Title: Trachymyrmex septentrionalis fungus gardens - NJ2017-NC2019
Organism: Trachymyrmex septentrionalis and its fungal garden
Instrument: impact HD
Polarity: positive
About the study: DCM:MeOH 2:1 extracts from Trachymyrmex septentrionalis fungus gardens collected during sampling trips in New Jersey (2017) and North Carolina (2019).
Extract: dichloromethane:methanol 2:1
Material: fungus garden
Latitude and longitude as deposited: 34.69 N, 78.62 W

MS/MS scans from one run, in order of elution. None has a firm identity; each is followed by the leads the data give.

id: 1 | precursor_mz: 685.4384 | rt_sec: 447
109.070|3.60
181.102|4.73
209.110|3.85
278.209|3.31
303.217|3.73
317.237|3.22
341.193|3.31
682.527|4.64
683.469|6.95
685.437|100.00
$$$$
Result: Ion formula probably C42H63NaO4P+. This ion alone may not settle the call.

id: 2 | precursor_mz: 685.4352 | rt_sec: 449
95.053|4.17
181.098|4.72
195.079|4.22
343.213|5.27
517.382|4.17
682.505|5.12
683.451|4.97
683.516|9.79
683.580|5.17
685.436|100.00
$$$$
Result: Ion formula probably C42H63NaO4P+. This ion alone may not settle the call.

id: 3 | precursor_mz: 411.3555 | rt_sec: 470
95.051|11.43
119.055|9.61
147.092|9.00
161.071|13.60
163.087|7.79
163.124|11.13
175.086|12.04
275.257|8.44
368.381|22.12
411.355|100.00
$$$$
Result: Small ions: 161.071 C9H9N2O+, 147.092 C9H11N2+. No formula scored well. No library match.

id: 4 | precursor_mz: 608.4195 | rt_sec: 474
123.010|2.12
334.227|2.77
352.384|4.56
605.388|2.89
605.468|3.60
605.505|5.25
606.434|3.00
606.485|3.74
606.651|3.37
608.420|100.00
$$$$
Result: Ion formula probably C36H60NNaO3P+. This ion alone may not settle the call.

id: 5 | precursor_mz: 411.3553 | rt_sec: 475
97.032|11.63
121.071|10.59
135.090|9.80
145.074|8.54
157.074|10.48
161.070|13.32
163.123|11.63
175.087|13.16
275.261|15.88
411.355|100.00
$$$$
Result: Small ions: 163.123 C10H15N2+. No formula scored well. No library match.

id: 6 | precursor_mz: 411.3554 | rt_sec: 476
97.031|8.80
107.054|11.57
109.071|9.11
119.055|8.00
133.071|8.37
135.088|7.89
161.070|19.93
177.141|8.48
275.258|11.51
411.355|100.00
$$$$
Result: Small ions: 161.070 C9H9N2O+. No formula scored well. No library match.

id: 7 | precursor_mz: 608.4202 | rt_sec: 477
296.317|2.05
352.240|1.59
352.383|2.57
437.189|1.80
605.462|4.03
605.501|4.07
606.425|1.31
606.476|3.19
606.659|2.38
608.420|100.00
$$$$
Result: Ion formula probably C36H60NNaO3P+. This ion alone may not settle the call.

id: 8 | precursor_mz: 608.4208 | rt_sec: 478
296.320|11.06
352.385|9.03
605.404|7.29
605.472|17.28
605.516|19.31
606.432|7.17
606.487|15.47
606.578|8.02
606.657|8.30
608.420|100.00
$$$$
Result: Ion formula probably C36H60NNaO3P+. This ion alone may not settle the call.
